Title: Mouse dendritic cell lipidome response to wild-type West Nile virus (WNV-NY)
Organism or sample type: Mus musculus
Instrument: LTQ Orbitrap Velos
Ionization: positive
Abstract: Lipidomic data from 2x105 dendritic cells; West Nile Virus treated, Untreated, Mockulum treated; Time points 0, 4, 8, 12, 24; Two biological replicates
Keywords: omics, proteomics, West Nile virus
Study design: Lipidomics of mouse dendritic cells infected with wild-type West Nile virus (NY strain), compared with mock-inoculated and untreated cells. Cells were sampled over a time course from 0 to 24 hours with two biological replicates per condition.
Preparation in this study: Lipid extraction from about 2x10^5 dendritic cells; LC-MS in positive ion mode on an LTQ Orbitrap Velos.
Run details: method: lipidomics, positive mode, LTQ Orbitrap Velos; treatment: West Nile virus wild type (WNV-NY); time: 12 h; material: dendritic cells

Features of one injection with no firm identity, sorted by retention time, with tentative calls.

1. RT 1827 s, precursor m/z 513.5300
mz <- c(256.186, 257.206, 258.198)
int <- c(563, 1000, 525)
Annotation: Best ion formula, uncertain: C32H67N2O2+. What was isolated is the M+2 isotope of that ion.

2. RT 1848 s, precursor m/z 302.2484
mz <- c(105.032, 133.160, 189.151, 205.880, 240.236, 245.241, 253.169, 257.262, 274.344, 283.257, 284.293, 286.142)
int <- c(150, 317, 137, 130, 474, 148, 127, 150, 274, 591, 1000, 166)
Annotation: Best ion formula, uncertain: C18H33NNaO+. This ion alone may not settle the call.

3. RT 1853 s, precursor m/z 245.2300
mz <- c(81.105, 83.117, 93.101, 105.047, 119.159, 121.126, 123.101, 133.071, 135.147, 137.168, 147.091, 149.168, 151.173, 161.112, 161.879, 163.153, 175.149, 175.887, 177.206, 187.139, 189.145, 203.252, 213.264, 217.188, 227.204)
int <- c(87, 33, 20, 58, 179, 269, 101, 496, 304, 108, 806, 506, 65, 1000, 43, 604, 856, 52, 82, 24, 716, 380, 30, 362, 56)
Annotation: Ion formula C18H29+; adduct and structure open. Possibly formed in the source. Some main peaks are unassigned, so the spectrum may be mixed.

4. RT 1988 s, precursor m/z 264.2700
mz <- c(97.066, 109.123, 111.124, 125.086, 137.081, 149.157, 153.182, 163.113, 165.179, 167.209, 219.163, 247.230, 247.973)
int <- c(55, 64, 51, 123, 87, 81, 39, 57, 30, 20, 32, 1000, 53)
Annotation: Best ion formula, uncertain: C18H34N+. This ion alone may not settle the call.

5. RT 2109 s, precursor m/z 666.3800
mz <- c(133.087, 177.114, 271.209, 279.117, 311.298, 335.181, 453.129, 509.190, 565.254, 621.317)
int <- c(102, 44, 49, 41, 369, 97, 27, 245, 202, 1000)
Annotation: Ranked ion formulas (unconfirmed): C31H56NO14+ 0.08. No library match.

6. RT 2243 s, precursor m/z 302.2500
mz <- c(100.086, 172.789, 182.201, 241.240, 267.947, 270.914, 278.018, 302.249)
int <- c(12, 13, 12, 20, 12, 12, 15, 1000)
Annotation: Best ion formula, uncertain: C20H32NO+.

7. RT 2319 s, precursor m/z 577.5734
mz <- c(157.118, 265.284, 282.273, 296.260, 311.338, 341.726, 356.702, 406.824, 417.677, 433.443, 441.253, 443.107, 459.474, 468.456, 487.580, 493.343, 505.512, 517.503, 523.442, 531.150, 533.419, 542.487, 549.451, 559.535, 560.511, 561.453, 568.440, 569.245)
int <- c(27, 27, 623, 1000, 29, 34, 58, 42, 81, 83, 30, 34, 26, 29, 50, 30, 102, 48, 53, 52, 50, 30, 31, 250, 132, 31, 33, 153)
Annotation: Ranked ion formulas (unconfirmed): C37H73N2O2+ 0.14. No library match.

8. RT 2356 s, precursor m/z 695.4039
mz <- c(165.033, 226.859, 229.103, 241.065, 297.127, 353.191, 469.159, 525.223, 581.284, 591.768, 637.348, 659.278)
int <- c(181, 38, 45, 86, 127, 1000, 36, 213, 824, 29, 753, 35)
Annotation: No formula scored well. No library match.

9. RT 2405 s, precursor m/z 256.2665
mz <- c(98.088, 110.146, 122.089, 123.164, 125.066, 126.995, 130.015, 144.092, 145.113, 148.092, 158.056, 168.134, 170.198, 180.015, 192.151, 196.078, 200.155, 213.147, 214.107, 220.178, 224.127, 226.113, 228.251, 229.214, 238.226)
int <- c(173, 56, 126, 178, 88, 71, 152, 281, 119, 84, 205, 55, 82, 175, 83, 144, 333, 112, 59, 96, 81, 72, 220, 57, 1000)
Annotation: Best ion formula, uncertain: C16H34NO+. A better scan would help confirm this. Some main peaks are unassigned, so the spectrum may be mixed.

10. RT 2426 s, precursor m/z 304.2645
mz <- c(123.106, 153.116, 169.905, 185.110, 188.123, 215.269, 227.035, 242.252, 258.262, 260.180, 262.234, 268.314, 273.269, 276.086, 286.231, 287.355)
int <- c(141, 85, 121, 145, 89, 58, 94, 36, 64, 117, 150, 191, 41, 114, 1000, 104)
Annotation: Likely the lipid FA 18:1 amide (C18H35NO, [M+Na]+). This ion alone may not settle the call.

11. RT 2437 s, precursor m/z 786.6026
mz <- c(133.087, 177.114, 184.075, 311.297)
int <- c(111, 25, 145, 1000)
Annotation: Best ion formula, uncertain: C40H84NO13+.
Peak formulas, by exact mass: 311.297 C20H39O2+ | 133.087 C6H13O3+
Chance of each structure for C40H80O13 [M+NH4]+: CCCCCCCCCCCCCCCCCC(=O)OCCOCCOCCOCCOCCOCCOCCOCCOCCOCCOCCO (0.45) | not listed (0.55)

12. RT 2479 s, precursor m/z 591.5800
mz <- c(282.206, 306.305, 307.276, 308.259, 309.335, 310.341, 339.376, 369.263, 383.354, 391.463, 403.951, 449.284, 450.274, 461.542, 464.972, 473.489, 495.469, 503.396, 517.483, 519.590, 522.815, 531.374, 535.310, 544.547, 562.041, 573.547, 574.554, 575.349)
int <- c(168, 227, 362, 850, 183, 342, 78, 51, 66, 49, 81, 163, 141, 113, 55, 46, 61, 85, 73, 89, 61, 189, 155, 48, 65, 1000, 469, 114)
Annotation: Ranked ion formulas (unconfirmed): C38H75N2O2+ 0.56. If right, neutral C38H74N2O2, [M+H]+. If C38H75N2O2+: fragments: 544.547 C37H70NO+, 519.590 C37H75+, 473.489 C32H61N2+, 339.376 C22H47N2+, 308.259 C19H34NO2+, 307.276 C19H35N2O+. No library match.

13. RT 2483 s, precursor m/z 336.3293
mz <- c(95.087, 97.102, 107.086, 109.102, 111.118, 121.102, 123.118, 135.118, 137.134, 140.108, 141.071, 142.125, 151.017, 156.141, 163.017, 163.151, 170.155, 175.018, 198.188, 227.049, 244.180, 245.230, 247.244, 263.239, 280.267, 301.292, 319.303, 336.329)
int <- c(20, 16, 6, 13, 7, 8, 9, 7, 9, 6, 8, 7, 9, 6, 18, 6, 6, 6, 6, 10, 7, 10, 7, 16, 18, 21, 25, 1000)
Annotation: A weak lead: FA 22:2 amide, C22H41NO, [M+H]+.
Peak formulas, by exact mass: 336.329 C22H42NO+ precursor | 319.303 C22H39O+ | 301.292 C22H37+ | 280.267 C18H34NO+ | 263.239 C18H31O+ | 247.244 C18H31+ | 198.188 C12H24NO+ | 170.155 C10H20NO+ | 163.151 C12H19+ | 156.141 C9H18NO+ | 142.125 C8H16NO+ | 140.108 C8H14NO+ | 137.134 C10H17+ | 135.118 C10H15+ | 123.118 C9H15+ | 121.102 C9H13+ | 111.118 C8H15+ | 109.102 C8H13+ | 107.086 C8H11+ | 97.102 C7H13+ | 95.087 C7H11+

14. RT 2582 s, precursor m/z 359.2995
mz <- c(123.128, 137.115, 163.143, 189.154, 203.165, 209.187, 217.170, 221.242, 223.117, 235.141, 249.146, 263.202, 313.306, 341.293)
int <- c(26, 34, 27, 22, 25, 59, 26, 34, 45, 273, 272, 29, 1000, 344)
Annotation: Ion formula C24H39O2+; adduct and structure open. A better scan would help confirm this. Some main peaks are unassigned, so the spectrum may be mixed.

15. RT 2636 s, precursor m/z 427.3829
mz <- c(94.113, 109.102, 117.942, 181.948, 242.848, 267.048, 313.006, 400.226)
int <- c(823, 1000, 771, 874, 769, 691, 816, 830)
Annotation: Best ion formula, uncertain: C26H51O4+. A better scan would help confirm this.

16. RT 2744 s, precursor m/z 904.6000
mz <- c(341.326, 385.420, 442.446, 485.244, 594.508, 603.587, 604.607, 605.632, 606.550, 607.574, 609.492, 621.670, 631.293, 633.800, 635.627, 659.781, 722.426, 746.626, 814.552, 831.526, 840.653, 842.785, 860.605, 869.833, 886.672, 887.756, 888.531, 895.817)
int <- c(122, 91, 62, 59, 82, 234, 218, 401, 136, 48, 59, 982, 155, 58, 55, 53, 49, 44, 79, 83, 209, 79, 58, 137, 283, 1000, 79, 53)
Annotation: Best ion formula, uncertain: C47H87NO13P+. Some main peaks are unassigned, so the spectrum may be mixed.

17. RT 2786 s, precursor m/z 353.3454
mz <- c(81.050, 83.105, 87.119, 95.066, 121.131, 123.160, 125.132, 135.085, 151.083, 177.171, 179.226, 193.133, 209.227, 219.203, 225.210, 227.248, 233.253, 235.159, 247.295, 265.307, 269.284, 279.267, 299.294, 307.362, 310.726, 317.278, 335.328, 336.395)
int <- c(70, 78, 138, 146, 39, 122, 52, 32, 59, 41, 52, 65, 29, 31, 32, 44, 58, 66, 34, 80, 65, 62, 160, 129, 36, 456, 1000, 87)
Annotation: Low-mass fragments fit 125.132 C9H17+, 87.119 C6H15+. No formula scored well. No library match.

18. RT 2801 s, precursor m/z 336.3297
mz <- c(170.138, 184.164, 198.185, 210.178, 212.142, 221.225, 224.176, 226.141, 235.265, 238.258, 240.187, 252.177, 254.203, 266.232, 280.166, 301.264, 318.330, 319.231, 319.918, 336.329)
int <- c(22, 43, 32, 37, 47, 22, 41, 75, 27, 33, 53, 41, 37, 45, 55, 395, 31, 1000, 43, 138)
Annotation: Best ion formula, uncertain: C22H42NO+. A better scan would help confirm this. Some main peaks are unassigned, so the spectrum may be mixed.

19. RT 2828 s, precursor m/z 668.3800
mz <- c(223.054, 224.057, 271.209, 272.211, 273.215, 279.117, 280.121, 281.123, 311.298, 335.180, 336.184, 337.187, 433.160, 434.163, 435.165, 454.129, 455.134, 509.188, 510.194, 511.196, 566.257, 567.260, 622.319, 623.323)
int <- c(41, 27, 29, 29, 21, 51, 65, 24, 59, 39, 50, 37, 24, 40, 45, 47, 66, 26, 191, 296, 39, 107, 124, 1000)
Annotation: Precursor loses C2H7N to 623.323. Ranked ion formulas (unconfirmed): C31H59NO12P+ 0.21. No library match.
